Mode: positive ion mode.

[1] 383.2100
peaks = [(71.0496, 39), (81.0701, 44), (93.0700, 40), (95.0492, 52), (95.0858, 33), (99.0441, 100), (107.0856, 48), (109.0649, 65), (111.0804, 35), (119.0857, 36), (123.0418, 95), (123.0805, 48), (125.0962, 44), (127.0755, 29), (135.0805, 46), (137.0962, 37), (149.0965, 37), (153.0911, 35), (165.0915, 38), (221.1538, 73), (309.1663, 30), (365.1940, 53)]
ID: Small ions: 149.0965 C10H13O+, 137.0962 C9H13O+, 127.0755 C7H11O2+, 119.0857 C9H11+, 111.0804 C7H11O+, 109.0649 C7H9O+, 107.0856 C8H11+, 99.0441 C5H7O2+, 95.0858 C7H11+, 95.0492 C6H7O+, 93.0700 C7H9+, 81.0701 C6H9+, 71.0496 C4H7O+. RT 2.8 min.

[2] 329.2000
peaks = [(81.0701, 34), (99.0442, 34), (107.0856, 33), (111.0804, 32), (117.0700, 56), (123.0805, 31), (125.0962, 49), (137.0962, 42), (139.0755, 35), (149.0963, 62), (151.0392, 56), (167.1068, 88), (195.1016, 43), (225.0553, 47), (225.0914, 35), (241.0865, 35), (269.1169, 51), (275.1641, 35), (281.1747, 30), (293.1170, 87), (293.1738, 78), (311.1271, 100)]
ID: Small ions: 149.0963 C10H13O+, 137.0962 C9H13O+, 117.0700 C9H9+, 111.0804 C7H11O+, 107.0856 C8H11+, 99.0442 C5H7O2+, 81.0701 C6H9+. RT 2.8 min.

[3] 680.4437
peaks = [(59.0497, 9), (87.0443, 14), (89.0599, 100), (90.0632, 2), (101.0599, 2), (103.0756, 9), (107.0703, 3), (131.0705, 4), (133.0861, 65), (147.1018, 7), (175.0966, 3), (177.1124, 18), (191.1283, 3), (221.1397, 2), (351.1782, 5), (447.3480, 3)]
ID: Ion C30H66NO15+, likely [M+NH4]+ of C30H62O15; structure open. Likely class: Organooxygen compounds. Confidence 0.86. RT 2.9 min.
Peaks: 59.0497 C3H7O+; 87.0443 C4H7O2+; 89.0599 C4H9O2+; 103.0756 C5H11O2+; 133.0861 C6H13O3+; 147.1018 C7H15O3+; 177.1124 C8H17O4+
Chance of each structure for C30H62O15 [M+NH4]+: 0.43 CCOCCOCCOCCOCCOCCOCCOCCOCCOCCOCCOCCOCCOCCOCCO; 0.17 OCCOCCOCCOCCOCCOCCOCCCCOCCOCCOCCOCCOCCOCCOCCO; 0.40 something else

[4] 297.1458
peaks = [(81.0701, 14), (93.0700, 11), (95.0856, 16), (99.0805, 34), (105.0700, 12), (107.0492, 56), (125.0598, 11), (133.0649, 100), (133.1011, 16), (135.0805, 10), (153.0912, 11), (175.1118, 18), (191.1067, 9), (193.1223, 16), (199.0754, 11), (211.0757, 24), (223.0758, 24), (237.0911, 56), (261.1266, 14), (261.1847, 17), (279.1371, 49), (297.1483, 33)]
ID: Best ion formula, uncertain: C14H21N2O5+. This scan alone may not settle the call. Confidence 0.74. RT 2.9 min.
Peaks: 81.0701 C6H9+; 93.0700 C7H9+; 95.0856 C7H11+; 99.0805 C6H11O+ (loss of C8H10N2O4); 105.0700 C8H9+ (loss of C6H12N2O5); 107.0492 C7H7O+ (loss of C7H14N2O4); 125.0598 C7H9O2+ (loss of C7H12N2O3); 133.0649 C9H9O+ (loss of C5H12N2O4); 133.1011 C10H13+ (loss of C4H8N2O5); 153.0912 C9H13O2+ (loss of C5H8N2O3); 175.1118 C12H15O+ (loss of C2H6N2O4); 191.1067 C12H15O2+ (loss of C2H6N2O3); 193.1223 C12H17O2+ (loss of C2H4N2O3); 199.0754 C13H11O2+ (loss of CH10N2O3); 297.1483 precursor

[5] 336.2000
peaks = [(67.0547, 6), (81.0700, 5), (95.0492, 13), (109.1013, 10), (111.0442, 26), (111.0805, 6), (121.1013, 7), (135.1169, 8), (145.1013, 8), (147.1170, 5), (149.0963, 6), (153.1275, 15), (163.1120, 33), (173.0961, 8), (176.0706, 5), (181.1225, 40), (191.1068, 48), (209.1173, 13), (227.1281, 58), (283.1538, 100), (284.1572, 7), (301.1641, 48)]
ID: A weak lead: MG 12:2;O3, C15H26O7, [M+NH4]+. Confidence 0.51. RT 2.9 min.
Peaks: 67.0547 C5H7+; 81.0700 C6H9+; 95.0492 C6H7O+; 109.1013 C8H13+; 111.0442 C6H7O2+; 111.0805 C7H11O+; 135.1169 C10H15+; 145.1013 C11H13+ (loss of C4H17NO7); 147.1170 C11H15+ (loss of C4H15NO7); 149.0963 C10H13O+ (loss of C5H17NO6); 153.1275 C10H17O+ (loss of C5H13NO6); 163.1120 C11H15O+ (loss of C4H15NO6); 173.0961 C12H13O+ (loss of C3H17NO6); 176.0706 C10H10NO2+ (loss of C5H20O5); 181.1225 C11H17O2+ (loss of C4H13NO5); 191.1068 C12H15O2+ (loss of C3H15NO5); 209.1173 C12H17O3+ (loss of C3H13NO4); 227.1281 C12H19O4+ (loss of C3H11NO3); 283.1538 C15H23O5+ (loss of 2 H2O + NH3); 301.1641 C15H25O6+ (loss of H2O + NH3)

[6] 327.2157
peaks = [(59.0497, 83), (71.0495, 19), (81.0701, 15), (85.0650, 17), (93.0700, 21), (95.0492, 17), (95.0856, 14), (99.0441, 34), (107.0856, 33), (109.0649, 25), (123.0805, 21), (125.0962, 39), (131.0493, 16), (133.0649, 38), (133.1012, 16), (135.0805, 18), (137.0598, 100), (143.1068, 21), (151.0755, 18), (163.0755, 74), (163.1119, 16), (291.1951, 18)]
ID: Ion C18H31O5+, likely [M+H]+ of C18H30O5; structure open. Confidence 0.81. RT 2.9 min.
Peaks: 59.0497 C3H7O+; 71.0495 C4H7O+; 81.0701 C6H9+; 85.0650 C5H9O+; 93.0700 C7H9+; 95.0492 C6H7O+; 95.0856 C7H11+; 99.0441 C5H7O2+; 107.0856 C8H11+; 109.0649 C7H9O+; 131.0493 C9H7O+ (loss of C9H24O4); 133.0649 C9H9O+ (loss of C9H22O4); 133.1012 C10H13+ (loss of C8H18O5); 137.0598 C8H9O2+ (loss of C10H22O3); 143.1068 C8H15O2+ (loss of C10H16O3); 151.0755 C9H11O2+ (loss of C9H20O3); 163.0755 C10H11O2+ (loss of C8H20O3); 163.1119 C11H15O+ (loss of C7H16O4); 291.1951 C18H27O3+ (loss of 2 H2O)

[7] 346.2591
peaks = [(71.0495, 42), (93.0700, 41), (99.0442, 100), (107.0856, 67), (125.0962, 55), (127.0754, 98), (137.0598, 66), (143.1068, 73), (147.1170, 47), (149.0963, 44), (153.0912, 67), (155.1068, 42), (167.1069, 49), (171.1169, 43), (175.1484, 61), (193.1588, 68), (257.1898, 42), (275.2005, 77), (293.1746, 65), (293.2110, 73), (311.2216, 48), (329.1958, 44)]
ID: Ion C18H36NO5+, likely [M+NH4]+ of C18H32O5; structure open. Confidence 0.88. RT 2.9 min.
Peaks: 71.0495 C4H7O+; 93.0700 C7H9+; 99.0442 C5H7O2+; 107.0856 C8H11+; 127.0754 C7H11O2+; 137.0598 C8H9O2+; 143.1068 C8H15O2+; 147.1170 C11H15+ (loss of C7H21NO5); 149.0963 C10H13O+ (loss of C8H23NO4); 153.0912 C9H13O2+ (loss of C9H23NO3); 155.1068 C9H15O2+ (loss of C9H21NO3); 167.1069 C10H15O2+ (loss of C8H21NO3); 171.1169 C13H15+ (loss of C5H21NO5); 175.1484 C13H19+ (loss of C5H17NO5); 257.1898 C18H25O+ (loss of H11NO4); 275.2005 C18H27O2+ (loss of H9NO3); 293.2110 C18H29O3+ (loss of 2 H2O + NH3); 311.2216 C18H31O4+ (loss of H2O + NH3)

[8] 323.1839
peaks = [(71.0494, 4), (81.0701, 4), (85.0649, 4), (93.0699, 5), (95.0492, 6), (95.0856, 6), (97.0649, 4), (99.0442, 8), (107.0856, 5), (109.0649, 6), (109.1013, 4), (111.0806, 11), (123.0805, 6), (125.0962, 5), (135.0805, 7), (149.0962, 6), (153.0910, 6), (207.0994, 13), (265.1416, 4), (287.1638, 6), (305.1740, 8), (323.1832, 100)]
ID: Precursor loses H2O to 305.1740, 2 H2O to 287.1638. Small ions: 149.0962 C10H13O+, 111.0806 C7H11O+, 109.1013 C8H13+, 109.0649 C7H9O+, 107.0856 C8H11+, 99.0442 C5H7O2+, 97.0649 C6H9O+, 95.0856 C7H11+, 95.0492 C6H7O+, 93.0699 C7H9+, 85.0649 C5H9O+, 81.0701 C6H9+, 71.0494 C4H7O+. RT 2.9 min.

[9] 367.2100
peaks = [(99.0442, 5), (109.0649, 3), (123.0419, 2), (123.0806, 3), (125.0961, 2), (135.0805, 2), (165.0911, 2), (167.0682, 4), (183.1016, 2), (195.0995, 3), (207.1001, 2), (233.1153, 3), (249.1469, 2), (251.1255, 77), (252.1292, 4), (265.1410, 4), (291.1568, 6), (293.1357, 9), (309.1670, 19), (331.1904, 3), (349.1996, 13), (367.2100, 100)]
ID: Reads as magnesium adduct ion (MgC16H36O5Cl+). Confidence 0.67. RT 2.9 min.

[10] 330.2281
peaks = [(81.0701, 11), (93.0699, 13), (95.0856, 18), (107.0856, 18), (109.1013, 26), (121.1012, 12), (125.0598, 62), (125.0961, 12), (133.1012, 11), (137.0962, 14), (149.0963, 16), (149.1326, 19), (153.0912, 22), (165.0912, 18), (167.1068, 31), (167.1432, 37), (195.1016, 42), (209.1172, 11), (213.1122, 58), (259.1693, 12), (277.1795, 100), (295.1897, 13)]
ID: Ion C17H32NO5+, likely [M+NH4]+ of C17H28O5; structure open. Confidence 0.90. RT 3.0 min.
Peaks: 81.0701 C6H9+; 93.0699 C7H9+; 95.0856 C7H11+; 107.0856 C8H11+; 109.1013 C8H13+; 125.0598 C7H9O2+; 133.1012 C10H13+ (loss of C7H19NO5); 137.0962 C9H13O+ (loss of C8H19NO4); 149.0963 C10H13O+ (loss of C7H19NO4); 149.1326 C11H17+ (loss of C6H15NO5); 153.0912 C9H13O2+ (loss of C8H19NO3); 165.0912 C10H13O2+ (loss of C7H19NO3); 167.1068 C10H15O2+ (loss of C7H17NO3); 167.1432 C11H19O+ (loss of C6H13NO4); 213.1122 C11H17O4+ (loss of C6H15NO); 259.1693 C17H23O2+ (loss of H9NO3); 277.1795 C17H25O3+ (loss of 2 H2O + NH3); 295.1897 C17H27O4+ (loss of H2O + NH3)

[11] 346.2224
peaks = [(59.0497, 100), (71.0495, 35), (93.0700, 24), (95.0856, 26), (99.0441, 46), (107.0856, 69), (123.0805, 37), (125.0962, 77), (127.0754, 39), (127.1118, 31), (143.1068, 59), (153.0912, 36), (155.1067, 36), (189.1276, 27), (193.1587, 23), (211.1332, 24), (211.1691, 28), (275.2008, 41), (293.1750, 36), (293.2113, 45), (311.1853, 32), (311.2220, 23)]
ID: Ion C17H32NO6+, likely [M+NH4]+ of C17H28O6; structure open. Confidence 0.85. RT 3.0 min.
Peaks: 59.0497 C3H7O+; 71.0495 C4H7O+; 93.0700 C7H9+; 95.0856 C7H11+; 99.0441 C5H7O2+; 107.0856 C8H11+; 127.0754 C7H11O2+; 127.1118 C8H15O+; 143.1068 C8H15O2+; 153.0912 C9H13O2+ (loss of C8H19NO4); 155.1067 C9H15O2+ (loss of C8H17NO4); 189.1276 C13H17O+ (loss of C4H15NO5); 193.1587 C13H21O+ (loss of C4H11NO5); 211.1332 C12H19O3+ (loss of C5H13NO3); 211.1691 C13H23O2+ (loss of C4H9NO4); 293.1750 C17H25O4+ (loss of 2 H2O + NH3); 311.1853 C17H27O5+ (loss of H2O + NH3)

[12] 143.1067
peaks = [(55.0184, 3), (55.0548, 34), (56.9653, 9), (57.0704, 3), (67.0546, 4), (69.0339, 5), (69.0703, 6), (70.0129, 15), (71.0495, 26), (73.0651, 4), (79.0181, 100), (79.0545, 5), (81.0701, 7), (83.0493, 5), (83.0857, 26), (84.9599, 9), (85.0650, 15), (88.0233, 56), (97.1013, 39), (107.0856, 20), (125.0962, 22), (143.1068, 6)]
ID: Ion C8H15O2+, likely [M+H]+ of C8H14O2; structure open. Confidence 0.86. RT 3.0 min.
Peaks: 55.0548 C4H7+ (loss of C4H8O2); 67.0546 C5H7+ (loss of C3H8O2); 69.0339 C4H5O+ (loss of C4H10O); 69.0703 C5H9+ (loss of C3H6O2); 71.0495 C4H7O+ (loss of C4H8O); 79.0545 C6H7+ (loss of C2H8O2); 81.0701 C6H9+ (loss of C2H6O2); 83.0493 C5H7O+ (loss of C3H8O); 83.0857 C6H11+ (loss of C2H4O2); 85.0650 C5H9O+ (loss of C3H6O); 97.1013 C7H13+ (loss of CH2O2); 107.0856 C8H11+ (loss of 2 H2O); 143.1068 precursor

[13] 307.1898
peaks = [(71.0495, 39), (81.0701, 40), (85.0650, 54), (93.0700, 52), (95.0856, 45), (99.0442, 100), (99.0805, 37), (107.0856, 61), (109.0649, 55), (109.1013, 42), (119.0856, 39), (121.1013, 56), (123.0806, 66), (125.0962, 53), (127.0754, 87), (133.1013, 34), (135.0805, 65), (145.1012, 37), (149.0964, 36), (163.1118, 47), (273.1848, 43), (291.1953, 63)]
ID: Best ion formula, uncertain: C18H27O4+. This scan alone may not settle the call. Confidence 0.86. RT 3.0 min.
Peaks: 71.0495 C4H7O+; 81.0701 C6H9+; 85.0650 C5H9O+; 93.0700 C7H9+; 95.0856 C7H11+; 99.0442 C5H7O2+; 99.0805 C6H11O+; 107.0856 C8H11+; 109.0649 C7H9O+ (loss of C11H18O3); 109.1013 C8H13+ (loss of C10H14O4); 119.0856 C9H11+ (loss of C9H16O4); 127.0754 C7H11O2+ (loss of C11H16O2); 133.1013 C10H13+ (loss of C8H14O4); 145.1012 C11H13+ (loss of C7H14O4); 149.0964 C10H13O+ (loss of C8H14O3); 163.1118 C11H15O+ (loss of C7H12O3)

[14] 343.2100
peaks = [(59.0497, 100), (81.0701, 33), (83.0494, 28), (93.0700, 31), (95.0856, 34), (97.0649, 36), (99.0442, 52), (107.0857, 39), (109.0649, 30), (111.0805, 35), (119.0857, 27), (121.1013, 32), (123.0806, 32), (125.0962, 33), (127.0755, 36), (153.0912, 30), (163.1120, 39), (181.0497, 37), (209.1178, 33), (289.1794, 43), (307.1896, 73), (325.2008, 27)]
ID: Ion C18H31O6+, likely [M+H]+ of C18H30O6; structure open. Confidence 0.71. RT 3.0 min.
Peaks: 59.0497 C3H7O+; 81.0701 C6H9+; 83.0494 C5H7O+; 93.0700 C7H9+; 95.0856 C7H11+; 97.0649 C6H9O+; 99.0442 C5H7O2+; 107.0857 C8H11+; 109.0649 C7H9O+; 111.0805 C7H11O+; 119.0857 C9H11+; 127.0755 C7H11O2+; 153.0912 C9H13O2+ (loss of C9H18O4); 163.1120 C11H15O+ (loss of C7H16O5); 181.0497 C9H9O4+ (loss of C9H22O2); 209.1178 C12H17O3+ (loss of C6H14O3); 289.1794 C18H25O3+ (loss of 3 H2O); 307.1896 C18H27O4+ (loss of 2 H2O); 325.2008 C18H29O5+ (loss of H2O)

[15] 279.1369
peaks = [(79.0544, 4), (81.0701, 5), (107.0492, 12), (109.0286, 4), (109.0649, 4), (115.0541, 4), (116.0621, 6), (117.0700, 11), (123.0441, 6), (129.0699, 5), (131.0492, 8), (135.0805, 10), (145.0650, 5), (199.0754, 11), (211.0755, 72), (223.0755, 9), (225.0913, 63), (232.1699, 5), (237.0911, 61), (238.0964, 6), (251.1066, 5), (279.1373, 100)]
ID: Ion C19H19O2+, likely [M+H]+ of C19H18O2; structure open. Confidence 0.79. RT 3.1 min.
Peaks: 79.0544 C6H7+; 81.0701 C6H9+ (loss of C13H10O2); 107.0492 C7H7O+ (loss of C12H12O); 109.0286 C6H5O2+ (loss of C13H14); 109.0649 C7H9O+ (loss of C12H10O); 115.0541 C9H7+ (loss of C10H12O2); 117.0700 C9H9+ (loss of C10H10O2); 123.0441 C7H7O2+ (loss of C12H12); 129.0699 C10H9+ (loss of C9H10O2); 131.0492 C9H7O+ (loss of C10H12O); 145.0650 C10H9O+ (loss of C9H10O); 199.0754 C13H11O2+ (loss of C6H8); 211.0755 C14H11O2+ (loss of C5H8); 223.0755 C15H11O2+ (loss of C4H8); 225.0913 C15H13O2+ (loss of C4H6); 237.0911 C16H13O2+ (loss of C3H6); 251.1066 C17H15O2+ (loss of C2H4); 279.1373 precursor
Chance of each structure: 0.26 Oc1ccc2cc1Oc1ccc(cc1)CCC=CC=CC2 as [M+H]+; 0.04 Oc1ccc2cc1Oc1ccc(cc1)CCC=CC(O)CC2 as [M+H-H2O]+; 0.70 something else

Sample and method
Source: Homo sapiens
MS platform: Q Exactive
Preparation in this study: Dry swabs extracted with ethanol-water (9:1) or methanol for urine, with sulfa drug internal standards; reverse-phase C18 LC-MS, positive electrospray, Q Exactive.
Material: vagina
Clinical group: healthy
Extract: ethanol-water (9:1)
Method: C18 positive ESI, Q Exactive
Project: Amerindians UrbanizationGradient
Accession: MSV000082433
